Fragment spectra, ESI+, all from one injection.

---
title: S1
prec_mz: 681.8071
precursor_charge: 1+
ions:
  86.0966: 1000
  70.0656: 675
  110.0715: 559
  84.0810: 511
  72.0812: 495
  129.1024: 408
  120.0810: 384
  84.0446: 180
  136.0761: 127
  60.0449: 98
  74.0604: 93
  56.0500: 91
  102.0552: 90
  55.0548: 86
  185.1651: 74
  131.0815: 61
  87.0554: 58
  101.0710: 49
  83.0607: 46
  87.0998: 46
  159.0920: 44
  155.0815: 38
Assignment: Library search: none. Formula: undetermined. By mass alone: 136.0761 C8H10NO+, 131.0815 C5H11N2O2+, 129.1024 C6H13N2O+, 120.0810 C8H10N+, 110.0715 C5H8N3+, 102.0552 C4H8NO2+, 87.0554 C3H7N2O+, 86.0966 C5H12N+, 84.0810 C5H10N+, 84.0446 C4H6NO+, 74.0604 C3H8NO+, 72.0812 C4H10N+, 70.0656 C4H8N+, 60.0449 C2H6NO+, 56.0500 C3H6N+, 55.0548 C4H7+. Commonly read as 120.0810 (phenylalanine immonium), 110.0715 (histidine immonium), 86.0966 (leucine or isoleucine immonium), though other structures fit. RT 274 s.

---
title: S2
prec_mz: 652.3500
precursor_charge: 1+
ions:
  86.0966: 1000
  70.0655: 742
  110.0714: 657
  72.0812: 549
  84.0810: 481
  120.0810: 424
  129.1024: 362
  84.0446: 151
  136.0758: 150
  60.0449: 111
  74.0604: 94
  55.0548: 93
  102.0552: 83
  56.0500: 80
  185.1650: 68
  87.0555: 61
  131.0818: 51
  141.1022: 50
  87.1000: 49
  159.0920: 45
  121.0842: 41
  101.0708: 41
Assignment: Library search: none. Formula: undetermined. By mass alone: 141.1022 C7H13N2O+, 136.0758 C8H10NO+, 131.0818 C5H11N2O2+, 129.1024 C6H13N2O+, 120.0810 C8H10N+, 110.0714 C5H8N3+, 102.0552 C4H8NO2+, 87.0555 C3H7N2O+, 86.0966 C5H12N+, 84.0810 C5H10N+, 84.0446 C4H6NO+, 74.0604 C3H8NO+, 72.0812 C4H10N+, 70.0655 C4H8N+, 60.0449 C2H6NO+, 56.0500 C3H6N+, 55.0548 C4H7+. Commonly read as 120.0810 (phenylalanine immonium), 110.0714 (histidine immonium), 86.0966 (leucine or isoleucine immonium), though other structures fit. RT 277 s.

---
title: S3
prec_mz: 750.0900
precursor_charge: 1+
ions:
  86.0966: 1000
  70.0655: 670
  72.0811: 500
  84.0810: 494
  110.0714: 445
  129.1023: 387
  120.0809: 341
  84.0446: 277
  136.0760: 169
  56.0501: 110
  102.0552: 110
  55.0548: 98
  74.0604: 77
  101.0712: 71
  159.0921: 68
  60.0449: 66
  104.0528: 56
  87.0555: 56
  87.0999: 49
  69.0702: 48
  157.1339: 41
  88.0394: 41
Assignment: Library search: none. Formula: undetermined. By mass alone: 159.0921 C10H11N2+, 136.0760 C8H10NO+, 129.1023 C6H13N2O+, 120.0809 C8H10N+, 110.0714 C5H8N3+, 102.0552 C4H8NO2+, 101.0712 C4H9N2O+, 87.0555 C3H7N2O+, 86.0966 C5H12N+, 84.0810 C5H10N+, 84.0446 C4H6NO+, 74.0604 C3H8NO+, 72.0811 C4H10N+, 70.0655 C4H8N+, 60.0449 C2H6NO+, 56.0501 C3H6N+, 55.0548 C4H7+. Commonly read as 136.0760 (tyrosine immonium), 120.0809 (phenylalanine immonium), 110.0714 (histidine immonium), though other structures fit. RT 277 s.

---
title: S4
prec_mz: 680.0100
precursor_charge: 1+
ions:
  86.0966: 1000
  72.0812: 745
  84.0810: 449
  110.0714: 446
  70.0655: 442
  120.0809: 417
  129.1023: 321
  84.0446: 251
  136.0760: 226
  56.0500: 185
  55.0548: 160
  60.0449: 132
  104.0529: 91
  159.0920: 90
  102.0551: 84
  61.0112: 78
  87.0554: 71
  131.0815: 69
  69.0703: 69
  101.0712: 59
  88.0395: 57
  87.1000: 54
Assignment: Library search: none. Formula: undetermined. By mass alone: 159.0920 C10H11N2+, 136.0760 C8H10NO+, 131.0815 C5H11N2O2+, 129.1023 C6H13N2O+, 120.0809 C8H10N+, 110.0714 C5H8N3+, 102.0551 C4H8NO2+, 101.0712 C4H9N2O+, 88.0395 C3H6NO2+, 87.0554 C3H7N2O+, 86.0966 C5H12N+, 84.0810 C5H10N+, 84.0446 C4H6NO+, 72.0812 C4H10N+, 70.0655 C4H8N+, 69.0703 C5H9+, 60.0449 C2H6NO+, 56.0500 C3H6N+, 55.0548 C4H7+. Commonly read as 136.0760 (tyrosine immonium), 120.0809 (phenylalanine immonium), 110.0714 (histidine immonium), though other structures fit. RT 285 s.

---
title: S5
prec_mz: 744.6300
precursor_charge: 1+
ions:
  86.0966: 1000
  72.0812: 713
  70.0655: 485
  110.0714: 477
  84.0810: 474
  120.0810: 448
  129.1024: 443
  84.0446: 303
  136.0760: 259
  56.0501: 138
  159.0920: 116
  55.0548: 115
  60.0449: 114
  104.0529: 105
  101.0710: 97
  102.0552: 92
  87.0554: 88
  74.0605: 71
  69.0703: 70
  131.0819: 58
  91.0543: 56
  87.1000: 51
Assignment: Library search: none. Formula: undetermined. By mass alone: 159.0920 C10H11N2+, 136.0760 C8H10NO+, 131.0819 C5H11N2O2+, 129.1024 C6H13N2O+, 120.0810 C8H10N+, 110.0714 C5H8N3+, 102.0552 C4H8NO2+, 101.0710 C4H9N2O+, 91.0543 C7H7+, 87.0554 C3H7N2O+, 86.0966 C5H12N+, 84.0810 C5H10N+, 84.0446 C4H6NO+, 74.0605 C3H8NO+, 72.0812 C4H10N+, 70.0655 C4H8N+, 69.0703 C5H9+, 60.0449 C2H6NO+, 56.0501 C3H6N+, 55.0548 C4H7+. Commonly read as 136.0760 (tyrosine immonium), 120.0810 (phenylalanine immonium), 110.0714 (histidine immonium), though other structures fit. RT 286 s.

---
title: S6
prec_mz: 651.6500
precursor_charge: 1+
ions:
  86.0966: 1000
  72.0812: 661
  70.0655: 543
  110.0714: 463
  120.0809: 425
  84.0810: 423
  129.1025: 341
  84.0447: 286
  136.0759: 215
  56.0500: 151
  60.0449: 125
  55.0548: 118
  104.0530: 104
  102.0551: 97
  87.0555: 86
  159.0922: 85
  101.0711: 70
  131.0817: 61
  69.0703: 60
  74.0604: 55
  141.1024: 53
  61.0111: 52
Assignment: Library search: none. Formula: undetermined. By mass alone: 159.0922 C10H11N2+, 141.1024 C7H13N2O+, 136.0759 C8H10NO+, 131.0817 C5H11N2O2+, 129.1025 C6H13N2O+, 120.0809 C8H10N+, 110.0714 C5H8N3+, 102.0551 C4H8NO2+, 101.0711 C4H9N2O+, 87.0555 C3H7N2O+, 86.0966 C5H12N+, 84.0810 C5H10N+, 84.0447 C4H6NO+, 74.0604 C3H8NO+, 72.0812 C4H10N+, 70.0655 C4H8N+, 69.0703 C5H9+, 60.0449 C2H6NO+, 56.0500 C3H6N+, 55.0548 C4H7+. Commonly read as 136.0759 (tyrosine immonium), 120.0809 (phenylalanine immonium), 110.0714 (histidine immonium), though other structures fit. RT 288 s.

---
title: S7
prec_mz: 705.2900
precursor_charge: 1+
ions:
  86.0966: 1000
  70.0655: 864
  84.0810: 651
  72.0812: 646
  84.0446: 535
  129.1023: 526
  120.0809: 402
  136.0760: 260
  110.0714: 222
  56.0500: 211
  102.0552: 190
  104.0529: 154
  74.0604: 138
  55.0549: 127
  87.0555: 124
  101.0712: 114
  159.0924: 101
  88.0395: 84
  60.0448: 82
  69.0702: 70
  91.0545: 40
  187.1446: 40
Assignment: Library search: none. Formula: undetermined. By mass alone: 159.0924 C10H11N2+, 136.0760 C8H10NO+, 129.1023 C6H13N2O+, 120.0809 C8H10N+, 110.0714 C5H8N3+, 102.0552 C4H8NO2+, 101.0712 C4H9N2O+, 88.0395 C3H6NO2+, 87.0555 C3H7N2O+, 86.0966 C5H12N+, 84.0810 C5H10N+, 84.0446 C4H6NO+, 74.0604 C3H8NO+, 72.0812 C4H10N+, 70.0655 C4H8N+, 69.0702 C5H9+, 60.0448 C2H6NO+, 56.0500 C3H6N+, 55.0549 C4H7+. Commonly read as 136.0760 (tyrosine immonium), 120.0809 (phenylalanine immonium), 110.0714 (histidine immonium), though other structures fit. RT 295 s.

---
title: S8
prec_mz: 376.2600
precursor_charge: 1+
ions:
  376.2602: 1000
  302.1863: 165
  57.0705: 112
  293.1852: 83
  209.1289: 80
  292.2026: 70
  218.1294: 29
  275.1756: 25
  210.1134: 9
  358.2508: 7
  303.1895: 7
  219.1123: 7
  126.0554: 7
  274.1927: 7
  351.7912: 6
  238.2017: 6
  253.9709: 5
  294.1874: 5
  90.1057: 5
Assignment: [M+H]+ of C21H33N3O3, probably CC(C)(C)C(=O)Nc1cc(NC(=O)C(C)(C)C)cc(NC(=O)C(C)(C)C)c1. RT 314 s.
Assigned peaks: 57.0705 = C4H9+ (piece *C(C)(C)C) | 126.0554 = C6H8NO2+ | 209.1289 = C11H17N2O2+ | 210.1134 = C11H16NO3+ | 218.1294 = C12H16N3O+ | 219.1123 = C12H15N2O2+ | 274.1927 = C16H24N3O+ | 275.1756 = C16H23N2O2+ (piece *c1cc(NC(=O)C(C)(C)C)cc(NC(=O)C(C)(C)C)c1) | 292.2026 = C16H26N3O2+ (piece *Nc1cc(NC(=O)C(C)(C)C)cc(NC(=O)C(C)(C)C)c1) | 293.1852 = C16H25N2O3+ | 302.1863 = C17H24N3O2+ | 358.2508 = C21H32N3O2+ | 376.2602 = precursor
Ranked candidates for C21H33N3O3 [M+H]+: CC(C)(C)C(=O)Nc1cc(NC(=O)C(C)(C)C)cc(NC(=O)C(C)(C)C)c1 (0.75) | other (0.25)

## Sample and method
Organism or sample type: Mus musculus
Acquired on: Q Exactive
This injection: extract: methanol-water (1:1); method: reverse phase C18, positive ESI, Q Exactive; material: jejunum
Dataset: ABX 3D Mouse Plates 1-16
Keywords: 3DMouse
